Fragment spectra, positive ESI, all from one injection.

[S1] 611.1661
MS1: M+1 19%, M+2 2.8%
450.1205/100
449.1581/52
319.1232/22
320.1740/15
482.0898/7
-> Ranked ion formulas (unconfirmed): C33H27N2O10+ (score 0.34, explains 77%). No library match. It comes off at 26.2 min. Collision energy 35.

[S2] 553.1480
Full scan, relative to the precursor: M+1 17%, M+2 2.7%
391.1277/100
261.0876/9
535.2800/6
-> Ranked ion formulas (unconfirmed): C24H29N2O11S+ (score 0.63, explains 70%). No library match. It comes off at 26.2 min. Collision energy 35.

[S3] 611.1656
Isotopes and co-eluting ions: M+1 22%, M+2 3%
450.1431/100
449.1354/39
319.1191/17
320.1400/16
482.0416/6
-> Ranked ion formulas (unconfirmed): C33H27N2O10+ (score 0.28, explains 85%). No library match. It comes off at 26.3 min. Collision energy 35.

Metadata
Listed for the study as a whole: Petroselinum crispum, blank sample
Instrument: LTQ-FT (Thermo Fisher Scientific)
Sample: treatment: cultivation shelf grown, 15N labeled; organism: Petroselinum crispum; tissue: root; cultivar: Paramount
Data set: LC-MS analysis of parsley
